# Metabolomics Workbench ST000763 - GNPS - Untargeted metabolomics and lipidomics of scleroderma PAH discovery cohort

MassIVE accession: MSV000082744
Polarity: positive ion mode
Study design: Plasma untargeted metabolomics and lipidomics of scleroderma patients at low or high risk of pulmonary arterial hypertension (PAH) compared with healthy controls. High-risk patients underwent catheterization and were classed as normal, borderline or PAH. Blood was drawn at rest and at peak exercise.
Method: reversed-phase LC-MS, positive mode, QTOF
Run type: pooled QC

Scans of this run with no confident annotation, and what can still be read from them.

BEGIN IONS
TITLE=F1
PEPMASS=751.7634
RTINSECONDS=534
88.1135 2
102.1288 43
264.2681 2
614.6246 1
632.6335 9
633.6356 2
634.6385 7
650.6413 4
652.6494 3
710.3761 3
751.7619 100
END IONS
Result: Low-mass fragments fit 102.1288 C6H16N+. Tentative formulas, best first: C48H99N2O3+, score 0.26.

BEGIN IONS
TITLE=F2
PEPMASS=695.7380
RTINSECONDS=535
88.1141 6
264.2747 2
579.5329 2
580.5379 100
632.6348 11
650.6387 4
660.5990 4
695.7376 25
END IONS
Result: Reads as inorganic or metal-containing ion.

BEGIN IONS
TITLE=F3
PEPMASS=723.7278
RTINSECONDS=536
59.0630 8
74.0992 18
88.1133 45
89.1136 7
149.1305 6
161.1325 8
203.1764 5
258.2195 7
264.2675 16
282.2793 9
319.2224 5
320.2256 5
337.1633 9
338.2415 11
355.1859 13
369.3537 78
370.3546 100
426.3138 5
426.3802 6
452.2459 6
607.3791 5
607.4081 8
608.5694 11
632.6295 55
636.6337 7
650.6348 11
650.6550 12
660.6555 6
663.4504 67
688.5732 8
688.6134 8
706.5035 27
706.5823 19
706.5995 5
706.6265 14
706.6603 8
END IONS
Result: Low-mass fragments fit 161.1325 C12H17+, 88.1133 C5H14N+.

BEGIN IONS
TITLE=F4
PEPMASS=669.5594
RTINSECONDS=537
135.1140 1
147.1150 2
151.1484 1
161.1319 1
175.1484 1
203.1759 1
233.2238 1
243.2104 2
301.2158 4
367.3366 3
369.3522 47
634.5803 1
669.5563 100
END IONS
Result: Fragment formulas: 369.3522 C27H45+, 367.3366 C27H43+, 301.2158 C20H29O2+, 243.2104 C18H27+. [M+H]+ of C47H72O2; a weak lead is CC(C=CC1=C(C)CCCC1(C)C)=CC=CC(C)=CC(=O)OC1CCC2(C)C(=CCC3C2CCC2(C)C(C(C)CCCC(C)C)CCC32)C1 or something close to it.
Ranked candidates for C47H72O2 [M+H]+: CC(C=CC1=C(C)CCCC1(C)C)=CC=CC(C)=CC(=O)OC1CCC2(C)C(=CCC3C2CCC2(C)C(C(C)CCCC(C)C)CCC32)C1 0.26; CC(C=CC1=C(C)CCCC1(C)C)=CC=CC(C)=CC(=O)OC1CCC2(C)C(=CCC3C4CC(C(C)CCCC(C)C)CC4(C)CCC32)C1 0.11; not listed 0.63

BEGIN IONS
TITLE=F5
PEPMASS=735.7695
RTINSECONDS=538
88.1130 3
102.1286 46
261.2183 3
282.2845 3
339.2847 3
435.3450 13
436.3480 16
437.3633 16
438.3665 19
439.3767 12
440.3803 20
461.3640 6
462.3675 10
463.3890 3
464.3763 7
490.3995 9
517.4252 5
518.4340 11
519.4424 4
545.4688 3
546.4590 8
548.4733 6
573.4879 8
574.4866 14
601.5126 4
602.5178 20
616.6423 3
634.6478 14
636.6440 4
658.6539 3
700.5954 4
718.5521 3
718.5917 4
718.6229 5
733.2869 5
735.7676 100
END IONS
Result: Low-mass fragments fit 102.1286 C6H16N+, 88.1130 C5H14N+.

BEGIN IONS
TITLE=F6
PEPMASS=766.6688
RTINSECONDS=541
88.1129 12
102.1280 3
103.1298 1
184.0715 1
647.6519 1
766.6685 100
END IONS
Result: Low-mass fragments fit 102.1280 C6H16N+, 88.1129 C5H14N+.

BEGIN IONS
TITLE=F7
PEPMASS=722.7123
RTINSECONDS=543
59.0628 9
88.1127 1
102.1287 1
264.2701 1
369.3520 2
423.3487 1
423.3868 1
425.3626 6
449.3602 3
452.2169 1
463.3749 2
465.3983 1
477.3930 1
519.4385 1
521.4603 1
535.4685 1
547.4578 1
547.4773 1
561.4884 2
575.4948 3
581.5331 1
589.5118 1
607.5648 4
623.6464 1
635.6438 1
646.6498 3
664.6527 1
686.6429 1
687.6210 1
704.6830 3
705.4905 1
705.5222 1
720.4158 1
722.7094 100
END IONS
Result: Low-mass fragments fit 102.1287 C6H16N+, 88.1127 C5H14N+.

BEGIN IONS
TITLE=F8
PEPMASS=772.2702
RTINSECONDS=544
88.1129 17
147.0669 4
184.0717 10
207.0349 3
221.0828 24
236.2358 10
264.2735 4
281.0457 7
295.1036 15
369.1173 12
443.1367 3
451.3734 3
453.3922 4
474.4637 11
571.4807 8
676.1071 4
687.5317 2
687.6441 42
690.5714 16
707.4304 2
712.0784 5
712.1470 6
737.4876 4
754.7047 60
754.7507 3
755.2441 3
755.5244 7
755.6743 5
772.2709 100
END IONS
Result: Reads as siloxane background ion. This scan alone may not settle the call.

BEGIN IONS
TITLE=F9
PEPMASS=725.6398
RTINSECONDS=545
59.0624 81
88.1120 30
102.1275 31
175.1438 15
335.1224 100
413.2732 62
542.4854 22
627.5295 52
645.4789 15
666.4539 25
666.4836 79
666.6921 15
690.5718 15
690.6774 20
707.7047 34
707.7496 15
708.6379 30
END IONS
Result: Composition C43H85N2O6+; not identified further. Another ion of the same compound would help confirm this.

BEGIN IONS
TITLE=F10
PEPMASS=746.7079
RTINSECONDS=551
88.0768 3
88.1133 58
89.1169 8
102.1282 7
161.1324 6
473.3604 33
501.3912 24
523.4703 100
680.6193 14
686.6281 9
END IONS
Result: Low-mass fragments fit 161.1324 C12H17+, 102.1282 C6H16N+, 88.1133 C5H14N+.

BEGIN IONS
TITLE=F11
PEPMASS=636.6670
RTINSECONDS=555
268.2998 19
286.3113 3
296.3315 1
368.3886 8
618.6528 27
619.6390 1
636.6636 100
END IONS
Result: Fragment formulas: 618.6528 C42H84NO+, 368.3886 C24H50NO+, 268.2998 C18H38N+. [M+H]+ of C42H85NO2; a weak lead is N-[(2S,3R)-3-hydroxyoctadecan-2-yl]tetracosanamide, CCCCCCCCCCCCCCCCCCCCCCCC(=O)NC(C)C(O)CCCCCCCCCCCCCCC or something close to it.
Ranked candidates for C42H85NO2 [M+H]+: N-[(2S,3R)-3-hydroxyoctadecan-2-yl]tetracosanamide, CCCCCCCCCCCCCCCCCCCCCCCC(=O)NC(C)C(O)CCCCCCCCCCCCCCC 0.53; N-(1-hydroxyoctadecan-2-yl)tetracosanamide, CCCCCCCCCCCCCCCCCCCCCCCC(=O)NC(CO)CCCCCCCCCCCCCCCC 0.05; not listed 0.42

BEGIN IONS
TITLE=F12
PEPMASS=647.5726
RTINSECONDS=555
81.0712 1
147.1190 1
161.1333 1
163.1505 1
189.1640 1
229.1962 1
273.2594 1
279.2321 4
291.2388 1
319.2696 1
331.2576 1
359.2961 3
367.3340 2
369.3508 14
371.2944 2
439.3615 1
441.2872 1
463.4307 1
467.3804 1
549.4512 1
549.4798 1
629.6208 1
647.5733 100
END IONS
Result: Fragment formulas: 369.3508 C27H45+, 279.2321 C18H31O2+. Tentatively the lipid CE 18:3 (C45H74O2, [M+H]+).

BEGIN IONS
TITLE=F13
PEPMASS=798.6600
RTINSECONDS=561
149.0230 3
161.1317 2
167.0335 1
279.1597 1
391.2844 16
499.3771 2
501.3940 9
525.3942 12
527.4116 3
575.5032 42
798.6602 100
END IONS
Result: Fragments: 575.5032 C37H67O4+, 525.3942 C34H53O4+, 501.3940 C32H53O4+, 391.2844 C24H39O4+. Tentative composition C50H88NO6+.

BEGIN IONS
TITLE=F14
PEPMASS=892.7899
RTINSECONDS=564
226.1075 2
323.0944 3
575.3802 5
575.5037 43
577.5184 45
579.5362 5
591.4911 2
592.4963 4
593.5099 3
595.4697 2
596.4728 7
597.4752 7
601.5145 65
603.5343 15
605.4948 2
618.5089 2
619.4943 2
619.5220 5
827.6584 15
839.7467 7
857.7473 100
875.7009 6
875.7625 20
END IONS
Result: Neutral losses: NH3 to 875.7625. Assigned ions: 603.5343 C39H71O4+, 597.4752 C35H65O7+, 577.5184 C37H69O4+, 575.5037 C37H67O4+. Composition C55H106NO7+; not identified further.

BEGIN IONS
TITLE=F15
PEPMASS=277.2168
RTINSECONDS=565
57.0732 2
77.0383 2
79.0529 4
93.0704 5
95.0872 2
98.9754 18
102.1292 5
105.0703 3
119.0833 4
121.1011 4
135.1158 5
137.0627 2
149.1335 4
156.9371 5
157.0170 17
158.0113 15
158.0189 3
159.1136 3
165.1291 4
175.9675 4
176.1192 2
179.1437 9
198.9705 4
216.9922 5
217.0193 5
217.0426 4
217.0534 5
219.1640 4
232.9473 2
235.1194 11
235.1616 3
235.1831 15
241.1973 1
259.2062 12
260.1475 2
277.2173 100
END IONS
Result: Neutral losses: H2O to 259.2062. Tentative composition C18H29O2+.

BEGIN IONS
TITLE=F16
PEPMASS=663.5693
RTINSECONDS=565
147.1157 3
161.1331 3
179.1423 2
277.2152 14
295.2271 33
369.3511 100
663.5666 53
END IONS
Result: Peaks explained: 369.3511 C27H45+, 295.2271 C18H31O3+, 277.2152 C18H29O2+. Ion C45H75O3+, likely [M+H]+ of C45H74O3; structure open.
Ranked candidates for C45H74O3 [M+H]+: CCCCCc1oc(CCCCCCC(=O)OC2CCC3(C)C(=CCC4C3CCC3(C)C(C(C)CCCC(C)C)CCC43)C2)c(C)c1C 0.14; not listed 0.86
